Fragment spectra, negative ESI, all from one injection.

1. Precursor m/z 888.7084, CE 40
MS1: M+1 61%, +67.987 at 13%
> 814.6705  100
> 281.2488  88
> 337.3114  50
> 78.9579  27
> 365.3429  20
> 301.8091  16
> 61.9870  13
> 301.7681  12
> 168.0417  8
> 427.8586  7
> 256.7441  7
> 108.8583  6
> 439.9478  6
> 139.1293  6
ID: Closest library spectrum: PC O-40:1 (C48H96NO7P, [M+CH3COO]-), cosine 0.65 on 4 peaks; too weak to name it. No confident formula. RT 8.2 min.

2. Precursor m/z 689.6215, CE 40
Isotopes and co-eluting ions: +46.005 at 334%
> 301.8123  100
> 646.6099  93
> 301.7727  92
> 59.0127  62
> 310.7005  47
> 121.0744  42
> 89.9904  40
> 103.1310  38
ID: Likely inorganic or metal-containing ion. This scan alone may not settle the call. RT 8.1 min.

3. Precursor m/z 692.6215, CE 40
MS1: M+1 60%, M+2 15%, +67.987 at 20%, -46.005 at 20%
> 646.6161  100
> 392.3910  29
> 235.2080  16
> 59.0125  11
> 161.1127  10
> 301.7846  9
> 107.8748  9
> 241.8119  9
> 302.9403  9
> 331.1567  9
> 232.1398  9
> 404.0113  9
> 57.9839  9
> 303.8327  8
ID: Composition C43H82NO5-; not identified further. This scan alone may not settle the call. RT 8.2 min.

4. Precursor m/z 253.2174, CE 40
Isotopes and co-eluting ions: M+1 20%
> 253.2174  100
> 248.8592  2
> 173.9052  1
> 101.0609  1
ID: Tentative composition C16H29O2-. This scan alone may not settle the call. RT 8.2 min.

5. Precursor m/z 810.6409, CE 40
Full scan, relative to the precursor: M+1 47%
> 391.3581  100 <C26H47O2->
> 365.3413  96 <C24H45O2->
> 810.6362  36 <C47H89NO7P- (precursor)>
> 78.9580  31 <O3P->
> 301.7823  20
> 363.3330  13
ID: C47H89NO7P-; most likely C47H90NO7P as [M-H]-. No structure assigned. RT 8.2 min.

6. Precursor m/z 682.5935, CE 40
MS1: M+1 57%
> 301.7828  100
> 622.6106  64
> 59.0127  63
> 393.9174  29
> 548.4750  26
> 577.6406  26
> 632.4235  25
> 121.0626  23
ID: Likely inorganic or metal-containing ion. This scan alone may not settle the call. RT 8.2 min.

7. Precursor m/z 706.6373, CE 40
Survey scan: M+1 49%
> 646.6157  100 <C42H80NO3->
> 59.0126  83
> 392.3898  31 <C26H50NO->
> 301.7977  19
> 349.3493  15
> 83.0242  12
> 235.2063  8 <C16H27O->
> 366.3799  8
> 69.0338  7 <C4H5O->
> 616.6068  5
> 57.0333  5
> 625.8820  4
> 119.0623  4
ID: Tentative composition C44H84NO5-. Another ion of the same compound would help confirm this. RT 8.2 min.

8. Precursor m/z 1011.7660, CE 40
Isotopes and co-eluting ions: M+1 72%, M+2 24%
> 281.2487  100 <C18H33O2->
> 1011.7601  42 <C58H108O11P- (precursor)>
> 255.2332  18 <C16H31O2->
> 253.2187  8
> 78.9583  7 <O3P->
> 148.1224  7
> 501.9404  7
> 192.0005  6
> 197.7876  6
> 198.0932  5
ID: C58H108O11P-; most likely C58H109O11P as [M-H]-. No structure assigned. Likely class: Glycerophospholipids. RT 8.2 min.
Ranked candidates for C58H109O11P [M-H]-: 0.14 CCCCCCCCC=CCCCCCCCC(=O)OCC(COP(=O)(O)OCC(CO)OC(=O)CCCCCCCCCCCCCCC)OC(=O)CCCCCCCC=CCCCCCCCC | 0.09 CCCCCCC=CCCCCCCCC(=O)OCC(COP(=O)(O)OCC(CO)OC(=O)CCCCCCCCCCCCCCCCC)OC(=O)CCCCCCCC=CCCCCCCCC | 0.06 CCCCCCCCC=CCCCCCCCC(=O)OCC(COP(=O)(O)OCC(O)COC(=O)CCCCCCCCCCCCCCC)OC(=O)CCCCCCCC=CCCCCCCCC | 0.71 not listed

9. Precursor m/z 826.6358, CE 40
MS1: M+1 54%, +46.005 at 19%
> 279.2335  100 <C18H31O2->
> 826.6384  25 <C47H89NO8P- (precursor)>
> 367.3581  21 <C24H47O2->
> 61.9871  17
> 253.2175  14 <C16H29O2->
> 78.9576  13
> 301.7874  13
> 160.0140  10
> 793.1496  9
> 104.1320  8
> 129.0440  8
> 89.0234  8 <C3H5O3->
> 385.9211  8
> 96.8912  7
> 720.2836  7
> 501.4431  7 <C30H62O3P->
ID: Composition C47H89NO8P-; not identified further. Likely class: Glycerophospholipids. This scan alone may not settle the call. RT 8.2 min.

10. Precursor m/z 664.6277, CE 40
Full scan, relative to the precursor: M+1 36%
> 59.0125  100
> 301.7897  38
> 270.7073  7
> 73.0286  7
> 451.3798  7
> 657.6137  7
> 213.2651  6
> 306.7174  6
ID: Composition C42H82NO4-; not identified further. This scan alone may not settle the call. RT 8.1 min.

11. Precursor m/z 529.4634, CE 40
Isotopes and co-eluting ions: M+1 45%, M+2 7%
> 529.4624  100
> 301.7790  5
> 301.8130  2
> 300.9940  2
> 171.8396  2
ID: Tentative composition C35H61O3-. This scan alone may not settle the call. RT 8.2 min.

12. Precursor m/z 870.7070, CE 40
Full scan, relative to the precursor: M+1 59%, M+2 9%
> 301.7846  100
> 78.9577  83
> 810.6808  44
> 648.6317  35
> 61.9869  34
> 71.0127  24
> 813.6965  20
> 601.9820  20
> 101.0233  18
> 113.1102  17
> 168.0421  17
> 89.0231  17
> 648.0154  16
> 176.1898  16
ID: Tentative composition C50H96NO10-. Some main peaks are unassigned, so the spectrum may be mixed. RT 8.1 min.

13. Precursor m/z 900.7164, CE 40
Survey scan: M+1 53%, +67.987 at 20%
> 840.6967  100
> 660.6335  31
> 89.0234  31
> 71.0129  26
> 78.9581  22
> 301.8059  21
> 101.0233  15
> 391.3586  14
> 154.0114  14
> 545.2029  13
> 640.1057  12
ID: Composition C51H98NO11-; not identified further. RT 8.1 min.

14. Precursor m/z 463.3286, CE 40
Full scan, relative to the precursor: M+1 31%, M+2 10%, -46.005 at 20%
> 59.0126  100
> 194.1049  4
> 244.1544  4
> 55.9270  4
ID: Tentative composition C24H47O8-. RT 8.2 min.

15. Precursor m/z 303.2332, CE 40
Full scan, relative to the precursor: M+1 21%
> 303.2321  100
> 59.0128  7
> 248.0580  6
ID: Tentative composition C20H31O2-. This scan alone may not settle the call. RT 8.2 min.

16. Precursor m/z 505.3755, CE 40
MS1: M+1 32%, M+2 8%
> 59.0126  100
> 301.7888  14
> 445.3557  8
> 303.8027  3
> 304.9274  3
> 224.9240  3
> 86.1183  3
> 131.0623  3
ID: Tentative composition C27H53O8-. This scan alone may not settle the call. RT 8.2 min.

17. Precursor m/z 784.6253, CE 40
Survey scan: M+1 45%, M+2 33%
> 365.3430  100 <C24H45O2->
> 337.3113  51 <C22H41O2->
> 784.6222  35 <C45H87NO7P- (precursor)>
> 78.9580  23 <O3P->
> 301.7859  12
> 61.9874  9
> 208.0433  8
> 98.1115  8
> 613.1389  7
ID: C45H87NO7P-; most likely C45H88NO7P as [M-H]-. No structure assigned. Likely class: Glycerophospholipids. This scan alone may not settle the call. RT 8.2 min.

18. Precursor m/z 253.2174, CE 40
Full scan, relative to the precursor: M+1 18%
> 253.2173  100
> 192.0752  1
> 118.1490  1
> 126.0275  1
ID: Tentative composition C16H29O2-. May be an in-source fragment. RT 8.3 min.

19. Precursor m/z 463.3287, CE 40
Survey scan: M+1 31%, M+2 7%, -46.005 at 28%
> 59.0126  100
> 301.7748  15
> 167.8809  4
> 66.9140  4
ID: Tentative composition C24H47O8-. RT 8.2 min.

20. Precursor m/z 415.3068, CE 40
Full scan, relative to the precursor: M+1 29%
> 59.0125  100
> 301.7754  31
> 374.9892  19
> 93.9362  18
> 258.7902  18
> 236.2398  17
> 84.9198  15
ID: Tentative composition C23H43O6-. This scan alone may not settle the call. Some main peaks are unassigned, so the spectrum may be mixed. RT 8.2 min.

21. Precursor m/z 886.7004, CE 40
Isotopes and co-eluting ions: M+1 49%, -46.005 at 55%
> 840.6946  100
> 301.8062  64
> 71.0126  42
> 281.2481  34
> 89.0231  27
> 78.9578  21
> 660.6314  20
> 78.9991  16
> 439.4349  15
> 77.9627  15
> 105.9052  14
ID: Composition C50H96NO11-; not identified further. RT 8.2 min.

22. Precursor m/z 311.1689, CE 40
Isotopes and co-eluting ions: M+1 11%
> 311.1686  100 <C17H27O3S- (precursor)>
> 183.0113  45 <C8H7O3S->
> 301.7980  5
> 223.2079  4
> 120.9814  3
> 193.1887  3
> 178.8862  3
> 140.0702  3
ID: C17H27O3S-; most likely C17H28O3S as [M-H]-. No structure assigned. This scan alone may not settle the call. RT 8.2 min.
Ranked candidates for C17H28O3S [M-H]-: 0.12 4-undecan-3-ylbenzenesulfonic acid, CCCCCCCCC(CC)c1ccc(S(=O)(=O)O)cc1 | 0.10 4-undecan-6-ylbenzenesulfonic acid, CCCCCC(CCCCC)c1ccc(S(=O)(=O)O)cc1 | 0.06 C11-LAS, CCCCCCC(CCCC)c1ccc(S(=O)(=O)O)cc1 | 0.06 4-undecan-2-ylbenzenesulfonic acid, CCCCCCCCCC(C)c1ccc(S(=O)(=O)O)cc1 | 0.66 not listed

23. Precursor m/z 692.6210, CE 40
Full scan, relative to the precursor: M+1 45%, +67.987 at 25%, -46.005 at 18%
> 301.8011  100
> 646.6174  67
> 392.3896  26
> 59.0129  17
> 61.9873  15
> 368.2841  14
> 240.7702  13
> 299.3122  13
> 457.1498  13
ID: Tentative composition C43H82NO5-. Some main peaks are unassigned, so the spectrum may be mixed. RT 8.3 min.

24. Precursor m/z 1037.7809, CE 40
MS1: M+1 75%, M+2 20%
> 281.2489  100 <C18H33O2->
> 1037.7799  37 <C60H110O11P- (precursor)>
> 307.2652  17
> 301.8072  12
> 279.2337  12
> 78.9686  5
> 117.8695  5
> 114.0575  5
> 603.2173  5
> 970.0405  5
> 78.0980  4
ID: C60H110O11P-; most likely C60H111O11P as [M-H]-. No structure assigned. RT 8.3 min.
Ranked candidates for C60H111O11P [M-H]-: 0.10 CCCCCCCCC=CCCCCCCCC(=O)OCC(O)COP(=O)(O)OCC(COC(=O)CCCCCCCC=CCCCCCCCC)OC(=O)CCCCCCCC=CCCCCCCCC | 0.10 CCCCCC=CCC=CCCCCCCCCCC(=O)OC(COC(=O)CCCCCCCC=CCCCCCCCC)COP(=O)(O)OCC(CO)OC(=O)CCCCCCCCCCCCCCC | 0.10 CCCCCCCCC=CCCCCCCCC(=O)OCC(COP(=O)(O)OCC(CO)OC(=O)CCCCCCCC=CCCCCCCCC)OC(=O)CCCCCCCC=CCCCCCCCC | 0.09 CCCCCC=CCC=CCCCCCCCCCC(=O)OCC(COP(=O)(O)OCC(CO)OC(=O)CCCCCCCCCCCCCCC)OC(=O)CCCCCCCC=CCCCCCCCC | 0.61 not listed

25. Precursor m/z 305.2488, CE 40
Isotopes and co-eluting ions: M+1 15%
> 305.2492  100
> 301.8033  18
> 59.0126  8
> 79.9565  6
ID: Tentative composition C20H33O2-. This scan alone may not settle the call. RT 8.2 min.

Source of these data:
Organism or sample type: Homo sapiens
Mass spectrometer: Thermo Q Exactive HF hybrid Orbitrap
Strain: A549
Time: 4 days
Treatment: mock infection (DMEM only)
Material: A549 cells
Data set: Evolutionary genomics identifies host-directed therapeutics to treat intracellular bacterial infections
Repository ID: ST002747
